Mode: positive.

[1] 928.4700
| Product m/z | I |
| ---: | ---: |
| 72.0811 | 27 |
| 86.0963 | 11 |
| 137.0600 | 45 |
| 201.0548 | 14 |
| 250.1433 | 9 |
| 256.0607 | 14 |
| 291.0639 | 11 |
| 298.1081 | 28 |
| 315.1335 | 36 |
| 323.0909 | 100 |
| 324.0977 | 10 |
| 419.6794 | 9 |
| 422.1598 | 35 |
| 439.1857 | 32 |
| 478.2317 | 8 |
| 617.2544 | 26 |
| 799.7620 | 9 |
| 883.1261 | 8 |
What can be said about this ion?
Fragments with one fitting formula: 86.0963 C5H12N+, 72.0811 C4H10N+. Retention time: 3.4 min.

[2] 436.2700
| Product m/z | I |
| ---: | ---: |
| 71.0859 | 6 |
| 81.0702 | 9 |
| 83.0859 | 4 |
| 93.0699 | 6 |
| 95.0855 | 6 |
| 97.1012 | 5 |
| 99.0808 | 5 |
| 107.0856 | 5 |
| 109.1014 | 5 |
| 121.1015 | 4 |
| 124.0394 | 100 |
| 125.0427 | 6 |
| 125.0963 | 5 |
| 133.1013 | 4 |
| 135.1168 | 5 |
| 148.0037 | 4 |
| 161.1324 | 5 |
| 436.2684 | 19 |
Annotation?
Fragments with one fitting formula: 135.1168 C10H15+, 95.0855 C7H11+, 93.0699 C7H9+, 81.0702 C6H9+, 71.0859 C5H11+. Ranked ion formulas (unconfirmed): C24H38NO6+, score 0.43; C21H42NO6S+, score 0.17. Retention time: 3.4 min.

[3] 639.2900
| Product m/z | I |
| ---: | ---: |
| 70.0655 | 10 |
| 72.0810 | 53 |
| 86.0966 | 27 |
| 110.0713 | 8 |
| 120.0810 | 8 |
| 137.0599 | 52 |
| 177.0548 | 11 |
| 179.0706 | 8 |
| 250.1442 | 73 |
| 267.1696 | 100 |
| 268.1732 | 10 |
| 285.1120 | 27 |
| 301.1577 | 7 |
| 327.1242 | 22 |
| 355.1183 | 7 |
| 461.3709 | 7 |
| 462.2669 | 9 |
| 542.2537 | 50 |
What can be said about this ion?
Fragments with one fitting formula: 120.0810 C8H10N+, 86.0966 C5H12N+, 72.0810 C4H10N+, 70.0655 C4H8N+. Retention time: 3.4 min.

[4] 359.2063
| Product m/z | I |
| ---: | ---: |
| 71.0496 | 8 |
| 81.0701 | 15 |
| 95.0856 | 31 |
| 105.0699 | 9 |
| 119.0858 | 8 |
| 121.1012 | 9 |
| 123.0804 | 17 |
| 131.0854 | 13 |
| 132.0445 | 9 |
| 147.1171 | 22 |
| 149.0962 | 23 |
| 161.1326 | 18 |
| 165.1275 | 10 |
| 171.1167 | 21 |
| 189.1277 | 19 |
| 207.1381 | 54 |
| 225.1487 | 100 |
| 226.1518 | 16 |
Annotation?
Tentative composition C18H31O7+. Retention time: 3.4 min.
Fragment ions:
  71.0496: C4H7O+
  81.0701: C6H9+
  95.0856: C7H11+
  105.0699: C8H9+
  119.0858: C9H11+
  121.1012: C9H13+
  123.0804: C8H11O+
  131.0854: C10H11+
  147.1171: C11H15+
  149.0962: C10H13O+
  161.1326: C12H17+ (loss of C6H14O7)
  165.1275: C11H17O+ (loss of C7H14O6)
  171.1167: C13H15+ (loss of C5H16O7)
  189.1277: C13H17O+ (loss of C5H14O6)
  207.1381: C13H19O2+ (loss of C5H12O5)
  225.1487: C13H21O3+ (loss of C5H10O4)

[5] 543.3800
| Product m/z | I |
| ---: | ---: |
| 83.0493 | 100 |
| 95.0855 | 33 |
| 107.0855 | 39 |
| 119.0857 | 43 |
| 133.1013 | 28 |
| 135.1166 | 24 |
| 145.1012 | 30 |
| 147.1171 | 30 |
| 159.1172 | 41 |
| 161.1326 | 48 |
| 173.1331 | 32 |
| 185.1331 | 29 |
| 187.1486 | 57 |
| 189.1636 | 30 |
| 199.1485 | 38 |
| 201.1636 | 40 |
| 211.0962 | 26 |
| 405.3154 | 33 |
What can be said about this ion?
Fragments with one fitting formula: 173.1331 C13H17+, 161.1326 C12H17+, 159.1172 C12H15+, 147.1171 C11H15+, 145.1012 C11H13+, 135.1166 C10H15+, 133.1013 C10H13+, 119.0857 C9H11+, 107.0855 C8H11+, 95.0855 C7H11+. Ranked ion formulas (unconfirmed): C30H56O6P+, score 0.41; C32H51N2O5+, score 0.16; C37H51O3+, score 0.11. Retention time: 3.4 min.

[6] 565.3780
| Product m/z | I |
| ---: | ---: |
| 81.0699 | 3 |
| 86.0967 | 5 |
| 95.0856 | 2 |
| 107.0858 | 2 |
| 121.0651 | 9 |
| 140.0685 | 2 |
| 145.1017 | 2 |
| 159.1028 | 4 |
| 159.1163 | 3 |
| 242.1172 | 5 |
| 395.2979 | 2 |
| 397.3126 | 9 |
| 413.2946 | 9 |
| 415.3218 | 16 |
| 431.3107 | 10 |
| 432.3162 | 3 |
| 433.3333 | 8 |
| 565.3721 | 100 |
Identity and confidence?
Neutral losses: C5H8O4 to 433.3333. Fragments with one fitting formula: 145.1017 C11H13+, 107.0858 C8H11+, 95.0856 C7H11+, 86.0967 C5H12N+, 81.0699 C6H9+. Retention time: 3.4 min.

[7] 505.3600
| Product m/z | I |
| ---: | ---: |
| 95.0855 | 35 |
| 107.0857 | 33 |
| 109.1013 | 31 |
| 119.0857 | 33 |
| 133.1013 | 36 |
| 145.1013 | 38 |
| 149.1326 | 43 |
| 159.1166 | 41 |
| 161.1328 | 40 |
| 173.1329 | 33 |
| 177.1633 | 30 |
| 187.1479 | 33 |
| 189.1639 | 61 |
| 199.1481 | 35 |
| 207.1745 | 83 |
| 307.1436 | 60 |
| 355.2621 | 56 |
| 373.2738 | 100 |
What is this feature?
Fragments with one fitting formula: 173.1329 C13H17+, 161.1328 C12H17+, 149.1326 C11H17+, 145.1013 C11H13+, 133.1013 C10H13+, 119.0857 C9H11+, 109.1013 C8H13+, 107.0857 C8H11+, 95.0855 C7H11+. Retention time: 3.4 min.

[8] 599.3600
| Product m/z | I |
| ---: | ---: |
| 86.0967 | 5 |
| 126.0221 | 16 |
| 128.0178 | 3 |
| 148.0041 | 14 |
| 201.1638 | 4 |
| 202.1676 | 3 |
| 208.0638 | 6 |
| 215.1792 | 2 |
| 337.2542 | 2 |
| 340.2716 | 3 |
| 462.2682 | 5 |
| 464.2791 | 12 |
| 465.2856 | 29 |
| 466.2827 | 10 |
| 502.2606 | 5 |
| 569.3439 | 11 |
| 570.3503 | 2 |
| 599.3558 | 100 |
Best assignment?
Fragments with one fitting formula: 86.0967 C5H12N+. Retention time: 3.4 min.

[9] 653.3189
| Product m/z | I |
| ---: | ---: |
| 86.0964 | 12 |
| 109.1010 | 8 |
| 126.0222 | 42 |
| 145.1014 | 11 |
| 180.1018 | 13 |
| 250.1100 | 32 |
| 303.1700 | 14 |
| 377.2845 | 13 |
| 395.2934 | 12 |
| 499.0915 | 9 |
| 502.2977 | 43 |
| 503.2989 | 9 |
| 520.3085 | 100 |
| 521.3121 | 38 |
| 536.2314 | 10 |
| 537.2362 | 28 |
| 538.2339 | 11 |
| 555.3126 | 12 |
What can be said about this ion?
Fragments with one fitting formula: 145.1014 C11H13+, 109.1010 C8H13+, 86.0964 C5H12N+. Retention time: 3.5 min.

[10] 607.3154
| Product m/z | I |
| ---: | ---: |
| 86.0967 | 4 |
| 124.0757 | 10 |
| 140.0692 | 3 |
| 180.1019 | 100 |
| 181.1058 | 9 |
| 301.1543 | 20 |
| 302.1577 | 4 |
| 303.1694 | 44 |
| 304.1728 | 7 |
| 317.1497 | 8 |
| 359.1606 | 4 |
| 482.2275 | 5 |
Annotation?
Ion C33H43N4O7+, likely [M+H]+ of C33H42N4O7; structure open. Likely class: Tetrapyrroles and derivatives. Retention time: 3.5 min.
Fragment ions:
  124.0757: C7H10NO+
  180.1019: C10H14NO2+
  301.1543: C17H21N2O3+
  303.1694: C17H23N2O3+
  317.1497: C17H21N2O4+
  482.2275: C26H32N3O6+ (loss of C7H11NO)

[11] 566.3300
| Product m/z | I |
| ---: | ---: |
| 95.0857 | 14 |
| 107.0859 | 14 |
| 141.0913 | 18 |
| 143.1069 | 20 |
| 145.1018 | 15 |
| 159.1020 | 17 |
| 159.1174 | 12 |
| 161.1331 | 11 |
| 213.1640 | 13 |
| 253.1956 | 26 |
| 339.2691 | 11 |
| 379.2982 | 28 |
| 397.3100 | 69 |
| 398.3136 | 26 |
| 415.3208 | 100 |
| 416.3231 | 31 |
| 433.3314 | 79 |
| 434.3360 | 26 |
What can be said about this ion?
Tentative composition C27H52NO9S+. This scan alone may not settle the call. Retention time: 3.5 min.
Fragment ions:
  95.0857: C7H11+
  107.0859: C8H11+
  141.0913: C8H13O2+
  143.1069: C8H15O2+
  145.1018: C11H13+
  159.1020: C8H15O3+
  159.1174: C12H15+
  161.1331: C12H17+
  213.1640: C16H21+
  253.1956: C19H25+
  415.3208: C24H47O3S+ (loss of C3H5NO6)
  433.3314: C24H49O4S+ (loss of C3H3NO5)
Candidates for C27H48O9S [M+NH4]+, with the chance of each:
  5beta-scymnol sulfate, CC(CCC(O)C(CO)COS(=O)(=O)O)C1CCC2C3C(O)CC4CC(O)CCC4(C)C3CC(O)C12C, p=0.19
  something else, p=0.81

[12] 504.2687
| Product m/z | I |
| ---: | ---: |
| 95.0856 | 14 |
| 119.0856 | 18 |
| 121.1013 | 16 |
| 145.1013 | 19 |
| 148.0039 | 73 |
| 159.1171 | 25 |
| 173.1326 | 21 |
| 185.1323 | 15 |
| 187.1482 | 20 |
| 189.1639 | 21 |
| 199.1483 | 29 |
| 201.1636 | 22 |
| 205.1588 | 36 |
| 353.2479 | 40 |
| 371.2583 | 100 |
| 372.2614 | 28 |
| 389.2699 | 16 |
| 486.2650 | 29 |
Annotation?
Tentative composition C21H38N5O9+. This spectrum alone may not be enough to confirm it. Retention time: 3.5 min.
Fragment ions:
  95.0856: C7H11+
  119.0856: C9H11+
  121.1013: C9H13+
  145.1013: C11H13+
  159.1171: C12H15+
  173.1326: C13H17+
  185.1323: C14H17+
  187.1482: C14H19+
  189.1639: C14H21+
  199.1483: C15H19+
  201.1636: C15H21+
  205.1588: C14H21O+
Candidates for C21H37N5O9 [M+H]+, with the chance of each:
  CC(C)CC(NC(=O)C(CCC(=O)O)NC(=O)C(CC(=O)O)NC(=O)C(N)CCCCN)C(=O)O, p=0.22
  CCC(C)C(NC(=O)C(CCC(=O)O)NC(=O)C(CC(=O)O)NC(=O)C(N)CCCCN)C(=O)O (in silico), p=0.03
  something else, p=0.75

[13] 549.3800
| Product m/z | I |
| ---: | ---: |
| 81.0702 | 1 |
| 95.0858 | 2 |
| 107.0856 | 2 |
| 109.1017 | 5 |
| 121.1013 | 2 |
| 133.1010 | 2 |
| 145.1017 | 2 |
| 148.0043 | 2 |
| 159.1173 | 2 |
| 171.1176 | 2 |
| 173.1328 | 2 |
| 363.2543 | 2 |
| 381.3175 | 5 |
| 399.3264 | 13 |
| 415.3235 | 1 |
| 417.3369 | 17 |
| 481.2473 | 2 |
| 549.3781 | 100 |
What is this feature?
Tentative composition C32H53O7+. Likely class: Steroids and steroid derivatives. Retention time: 3.5 min.
Fragment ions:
  81.0702: C6H9+
  95.0858: C7H11+
  107.0856: C8H11+
  109.1017: C8H13+
  121.1013: C9H13+
  133.1010: C10H13+
  145.1017: C11H13+
  159.1173: C12H15+
  171.1176: C13H15+
  173.1328: C13H17+
  363.2543: C22H35O4+ (loss of C10H18O3)
  381.3175: C27H41O+ (loss of C5H12O6)
  399.3264: C27H43O2+ (loss of C5H10O5)
  415.3235: C27H43O3+ (loss of C5H10O4)
  417.3369: C27H45O3+ (loss of C5H8O4)
  549.3781: precursor

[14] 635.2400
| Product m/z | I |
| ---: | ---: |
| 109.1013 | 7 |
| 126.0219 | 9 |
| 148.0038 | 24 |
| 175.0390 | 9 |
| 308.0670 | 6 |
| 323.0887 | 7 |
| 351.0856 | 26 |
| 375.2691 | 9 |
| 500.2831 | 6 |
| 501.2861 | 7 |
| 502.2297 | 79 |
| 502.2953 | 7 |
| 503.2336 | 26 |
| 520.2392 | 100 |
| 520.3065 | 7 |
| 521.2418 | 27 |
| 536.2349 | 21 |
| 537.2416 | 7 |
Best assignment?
Fragments with one fitting formula: 109.1013 C8H13+. Retention time: 3.5 min.

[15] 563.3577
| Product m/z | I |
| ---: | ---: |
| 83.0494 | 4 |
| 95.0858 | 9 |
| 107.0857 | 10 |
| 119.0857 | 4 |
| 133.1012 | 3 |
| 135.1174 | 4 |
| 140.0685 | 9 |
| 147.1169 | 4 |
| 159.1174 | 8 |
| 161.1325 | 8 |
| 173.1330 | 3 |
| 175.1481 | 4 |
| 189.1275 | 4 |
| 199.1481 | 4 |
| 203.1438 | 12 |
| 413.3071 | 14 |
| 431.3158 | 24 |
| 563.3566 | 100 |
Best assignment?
Tentative composition C32H51O8+. This scan alone may not settle the call. Retention time: 3.5 min.
Fragment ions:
  83.0494: C5H7O+
  95.0858: C7H11+
  107.0857: C8H11+
  119.0857: C9H11+
  133.1012: C10H13+
  135.1174: C10H15+
  147.1169: C11H15+
  159.1174: C12H15+
  161.1325: C12H17+
  173.1330: C13H17+
  175.1481: C13H19+
  189.1275: C13H17O+
  199.1481: C15H19+
  203.1438: C14H19O+
  413.3071: C27H41O3+ (loss of C5H10O5)
  431.3158: C27H43O4+ (loss of C5H8O4)
  563.3566: precursor

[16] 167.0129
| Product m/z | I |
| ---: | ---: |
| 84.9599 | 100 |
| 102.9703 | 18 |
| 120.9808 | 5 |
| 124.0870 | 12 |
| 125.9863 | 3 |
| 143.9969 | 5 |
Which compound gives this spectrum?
Reads as inorganic or metal-containing ion. Retention time: 3.5 min.

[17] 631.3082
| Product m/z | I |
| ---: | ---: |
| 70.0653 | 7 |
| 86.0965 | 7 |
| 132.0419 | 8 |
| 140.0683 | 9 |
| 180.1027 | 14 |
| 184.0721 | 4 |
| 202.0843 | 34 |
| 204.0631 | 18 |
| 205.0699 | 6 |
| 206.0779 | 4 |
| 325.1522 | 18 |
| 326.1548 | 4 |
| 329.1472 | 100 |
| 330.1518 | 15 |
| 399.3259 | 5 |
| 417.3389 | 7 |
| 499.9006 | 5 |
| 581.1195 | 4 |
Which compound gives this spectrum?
Tentative composition C33H44N4NaO7+. Retention time: 3.6 min.
Fragment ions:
  70.0653: C4H8N+
  86.0965: C5H12N+
  132.0419: C6H7NNaO+
  140.0683: C5H11NNaO2+
  180.1027: C10H14NO2+
  202.0843: C10H13NNaO2+
Candidates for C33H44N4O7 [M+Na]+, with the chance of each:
  CCC1=C(C)C(Cc2[nH]c(Cc3[nH]c(CC4NC(=O)C(C)=C4CCO)c(C)c3CCC(=O)O)c(CCC(=O)O)c2C)NC1=O, p=0.25
  something else, p=0.75

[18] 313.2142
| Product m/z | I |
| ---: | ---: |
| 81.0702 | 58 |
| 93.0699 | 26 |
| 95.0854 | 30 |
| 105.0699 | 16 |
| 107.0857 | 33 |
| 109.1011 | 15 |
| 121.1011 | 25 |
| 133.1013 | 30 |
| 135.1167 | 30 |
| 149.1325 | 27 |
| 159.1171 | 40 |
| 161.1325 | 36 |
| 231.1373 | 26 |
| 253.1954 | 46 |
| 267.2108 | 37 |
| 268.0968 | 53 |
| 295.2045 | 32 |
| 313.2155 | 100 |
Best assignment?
Tentative composition C21H29O2+. This ion alone may not settle the call. Retention time: 3.6 min.
Fragment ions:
  81.0702: C6H9+
  93.0699: C7H9+
  95.0854: C7H11+
  105.0699: C8H9+
  107.0857: C8H11+
  109.1011: C8H13+
  121.1011: C9H13+ (loss of C12H16O2)
  133.1013: C10H13+ (loss of C11H16O2)
  135.1167: C10H15+ (loss of C11H14O2)
  149.1325: C11H17+ (loss of C10H12O2)
  159.1171: C12H15+ (loss of C9H14O2)
  161.1325: C12H17+ (loss of C9H12O2)
  231.1373: C15H19O2+ (loss of C6H10)
  253.1954: C19H25+ (loss of C2H4O2)
  267.2108: C20H27+ (loss of CH2O2)
  295.2045: C21H27O+ (loss of H2O)
  313.2155: precursor

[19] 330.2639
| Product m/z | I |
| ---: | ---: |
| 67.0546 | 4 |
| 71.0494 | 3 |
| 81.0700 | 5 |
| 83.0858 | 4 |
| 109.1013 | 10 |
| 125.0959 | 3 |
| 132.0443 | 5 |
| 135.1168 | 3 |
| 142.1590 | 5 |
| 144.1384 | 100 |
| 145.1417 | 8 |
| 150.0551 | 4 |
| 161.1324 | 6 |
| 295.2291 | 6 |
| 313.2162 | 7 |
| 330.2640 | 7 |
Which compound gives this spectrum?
Ion C18H36NO4+, likely [M+H]+ of C18H35NO4; structure open. Retention time: 3.6 min.
Fragment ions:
  67.0546: C5H7+
  81.0700: C6H9+
  109.1013: C8H13+
  142.1590: C9H20N+ (loss of C9H16O4)
  144.1384: C8H18NO+ (loss of C10H18O3)
  161.1324: C12H17+ (loss of C6H19NO4)
  295.2291: C18H31O3+ (loss of H2O + NH3)
  330.2640: precursor

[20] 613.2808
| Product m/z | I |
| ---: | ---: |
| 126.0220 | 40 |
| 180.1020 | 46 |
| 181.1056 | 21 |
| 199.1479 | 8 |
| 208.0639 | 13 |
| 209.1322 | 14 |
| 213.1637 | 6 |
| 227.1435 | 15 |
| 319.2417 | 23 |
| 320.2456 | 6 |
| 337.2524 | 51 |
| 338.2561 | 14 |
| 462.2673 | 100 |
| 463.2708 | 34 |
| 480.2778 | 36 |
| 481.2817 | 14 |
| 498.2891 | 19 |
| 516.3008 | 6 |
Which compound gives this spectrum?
[M+NH4]+ of C26H45NO10S2; a weak lead is 3-Sulfocholyltaurine, CC(CCC(=O)NCCS(=O)(=O)O)C1CCC2C3C(O)CC4CC(OS(=O)(=O)O)CCC4(C)C3CC(O)C12C or something close to it. Likely class: Steroids and steroid derivatives. Retention time: 3.6 min.
Fragment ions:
  126.0220: C2H8NO3S+
  180.1020: C10H14NO2+
  199.1479: C15H19+
  208.0639: C7H14NO4S+
  213.1637: C16H21+
  227.1435: C16H19O+
  498.2891: C23H48NO6S2+ (loss of C3HNO4)
  516.3008: C26H46NO7S+ (loss of H3NO3S)
Candidates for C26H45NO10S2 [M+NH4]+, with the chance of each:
  3-Sulfocholyltaurine, CC(CCC(=O)NCCS(=O)(=O)O)C1CCC2C3C(O)CC4CC(OS(=O)(=O)O)CCC4(C)C3CC(O)C12C, p=0.28
  CC(CCC(=O)NCCS(=O)(=O)O)C1CCC2C3C(OS(=O)(=O)O)CC4CC(O)CCC4(C)C3CC(O)C12C, p=0.14
  CC(CCC(=O)NCCS(=O)(=O)O)C1CCC2C3C(O)CC4CC(O)CCC4(C)C3CC(OS(=O)(=O)O)C12C (in silico), p=0.03
  something else, p=0.55

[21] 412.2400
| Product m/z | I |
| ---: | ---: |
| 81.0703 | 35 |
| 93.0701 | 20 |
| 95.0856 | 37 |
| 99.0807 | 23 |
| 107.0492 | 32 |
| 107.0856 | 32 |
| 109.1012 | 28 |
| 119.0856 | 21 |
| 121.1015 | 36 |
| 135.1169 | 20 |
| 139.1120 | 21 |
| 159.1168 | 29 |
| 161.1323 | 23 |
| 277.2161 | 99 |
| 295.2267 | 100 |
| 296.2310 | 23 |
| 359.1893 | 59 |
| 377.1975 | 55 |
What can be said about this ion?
Ion C18H38NO7S+, likely [M+NH4]+ of C18H34O7S; structure open. Retention time: 3.6 min.
Fragment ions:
  81.0703: C6H9+
  93.0701: C7H9+
  95.0856: C7H11+
  99.0807: C6H11O+
  107.0492: C7H7O+
  107.0856: C8H11+
  109.1012: C8H13+
  119.0856: C9H11+
  121.1015: C9H13+
  135.1169: C10H15+
  139.1120: C9H15O+
  159.1168: C12H15+
  161.1323: C12H17+
  359.1893: C18H31O5S+ (loss of 2 H2O + NH3)
  377.1975: C18H33O6S+ (loss of H2O + NH3)

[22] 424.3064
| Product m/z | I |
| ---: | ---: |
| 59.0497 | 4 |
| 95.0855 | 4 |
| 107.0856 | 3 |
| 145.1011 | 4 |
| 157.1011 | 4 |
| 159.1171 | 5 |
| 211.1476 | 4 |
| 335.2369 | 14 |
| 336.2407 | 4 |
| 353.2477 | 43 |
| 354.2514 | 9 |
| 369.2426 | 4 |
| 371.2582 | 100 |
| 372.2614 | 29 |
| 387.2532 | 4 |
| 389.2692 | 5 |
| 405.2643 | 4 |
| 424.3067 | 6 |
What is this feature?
[M+NH4]+ of C24H38O5; probably 3-Dehydrocholic acid, CC(CCC(=O)O)C1CCC2C3C(O)CC4CC(=O)CCC4(C)C3CC(O)C12C or a near isomer. Likely class: Steroids and steroid derivatives. This scan alone may not settle the call. Retention time: 3.6 min.
Fragment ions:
  159.1171: C12H15+
  335.2369: C24H31O+ (loss of H11NO4)
  353.2477: C24H33O2+ (loss of H9NO3)
  371.2582: C24H35O3+ (loss of 2 H2O + NH3)
  389.2692: C24H37O4+ (loss of H2O + NH3)
  424.3067: precursor
Candidates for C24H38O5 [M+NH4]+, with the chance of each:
  3-Dehydrocholic acid, CC(CCC(=O)O)C1CCC2C3C(O)CC4CC(=O)CCC4(C)C3CC(O)C12C, p=0.35
  something else, p=0.65

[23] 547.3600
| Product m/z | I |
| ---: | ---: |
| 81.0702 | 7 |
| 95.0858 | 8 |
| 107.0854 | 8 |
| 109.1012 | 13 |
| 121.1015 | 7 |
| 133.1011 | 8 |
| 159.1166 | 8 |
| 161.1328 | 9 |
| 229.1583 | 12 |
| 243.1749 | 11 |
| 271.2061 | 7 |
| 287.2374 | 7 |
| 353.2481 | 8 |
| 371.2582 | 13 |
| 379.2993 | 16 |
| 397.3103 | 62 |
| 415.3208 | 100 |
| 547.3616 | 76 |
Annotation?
Tentative composition C30H52NaO7+. This scan alone may not settle the call. Retention time: 3.6 min.
Fragment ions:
  81.0702: C6H9+
  95.0858: C7H11+
  107.0854: C8H11+
  109.1012: C8H13+
  121.1015: C9H13+
  133.1011: C10H13+
  159.1166: C12H15+
  161.1328: C12H17+
  243.1749: C17H23O+
  271.2061: C19H27O+
  287.2374: C20H31O+
  353.2481: C22H34NaO2+ (loss of C8H18O5)
  371.2582: C22H36NaO3+ (loss of C8H16O4)
  547.3616: precursor
Candidates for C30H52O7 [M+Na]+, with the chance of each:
  CC(C)(O)C1CCC(C)(C2CCC(C)(C3CCC(C4(C)CCC(C5(C)CCC(C(C)(C)O)O5)O4)O3)O2)O1, p=0.24
  Pseudodehydrothyrsiferol, C=C(CCC(O)C1(C)CCC(C(C)(C)O)O1)C1CCC2OC(C3(C)CCC(C(C)(C)O)O3)CCC2(C)O1, p=0.03
  something else, p=0.73

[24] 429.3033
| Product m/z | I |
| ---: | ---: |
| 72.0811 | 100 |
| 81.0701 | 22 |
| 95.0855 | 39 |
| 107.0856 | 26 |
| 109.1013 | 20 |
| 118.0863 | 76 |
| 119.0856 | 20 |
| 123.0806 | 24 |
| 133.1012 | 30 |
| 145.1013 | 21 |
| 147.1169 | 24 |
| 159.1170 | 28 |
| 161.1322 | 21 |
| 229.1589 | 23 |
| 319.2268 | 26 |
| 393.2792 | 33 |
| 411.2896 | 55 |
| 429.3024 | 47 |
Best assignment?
The ion is C27H41O4+. This scan alone may not settle the call. Retention time: 3.6 min.
Fragment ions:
  81.0701: C6H9+
  95.0855: C7H11+
  107.0856: C8H11+
  109.1013: C8H13+
  119.0856: C9H11+
  123.0806: C8H11O+
  133.1012: C10H13+
  145.1013: C11H13+
  147.1169: C11H15+
  159.1170: C12H15+
  161.1322: C12H17+
  229.1589: C16H21O+
  319.2268: C20H31O3+ (loss of C7H10O)
  393.2792: C27H37O2+ (loss of 2 H2O)
  411.2896: C27H39O3+ (loss of H2O)
  429.3024: precursor

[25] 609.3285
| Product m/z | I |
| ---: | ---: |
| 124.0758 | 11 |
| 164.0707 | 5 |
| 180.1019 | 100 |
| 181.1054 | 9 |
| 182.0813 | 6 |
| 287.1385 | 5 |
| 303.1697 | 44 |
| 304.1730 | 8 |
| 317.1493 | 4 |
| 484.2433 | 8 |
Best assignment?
Ion C33H45N4O7+, likely [M+H]+ of C33H44N4O7; structure open. Likely class: Tetrapyrroles and derivatives. Retention time: 3.6 min.
Fragment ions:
  124.0758: C7H10NO+
  164.0707: C9H10NO2+
  180.1019: C10H14NO2+
  182.0813: C9H12NO3+
  287.1385: C16H19N2O3+
  303.1697: C17H23N2O3+
  317.1493: C17H21N2O4+
  484.2433: C26H34N3O6+ (loss of C7H11NO)
Candidates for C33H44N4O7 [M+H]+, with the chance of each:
  CCC1=C(C)C(Cc2[nH]c(Cc3[nH]c(CC4NC(=O)C(C)=C4CCO)c(C)c3CCC(=O)O)c(CCC(=O)O)c2C)NC1=O, p=0.30
  CC=C1C(=O)NC(Cc2[nH]c(Cc3[nH]c(=CC4NC(=O)C(C)C4CC)c(=CO)c3CCC(=O)O)c(CCC(=O)O)c2C)C1C, p=0.04
  CCC1C(=O)NC(Cc2[nH]c(Cc3[nH]c(C=C4NC(=O)C(C)C4CC)c(C)c3CCC(=O)O)c(CCC(=O)O)c2C)C1=CO, p=0.04
  something else, p=0.62

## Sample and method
Source: Mus musculus
Acquired on: Q Exactive
Preparation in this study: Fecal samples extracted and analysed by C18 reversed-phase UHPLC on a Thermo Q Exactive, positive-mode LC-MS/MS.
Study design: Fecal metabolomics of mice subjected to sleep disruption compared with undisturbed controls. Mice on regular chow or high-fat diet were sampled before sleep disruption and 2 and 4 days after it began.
Treatment: control (no sleep disruption)
Latitude and longitude as deposited: 42.06 N, 87.67 W
Medium: high-fat diet
Time: day 4 of sleep disruption
Strain: C57BL/6N
Method: C18 RP UHPLC, Q Exactive, positive mode
Material: feces
Project: ONR MouseStudy
Keywords: Sleep Disruption
Accession: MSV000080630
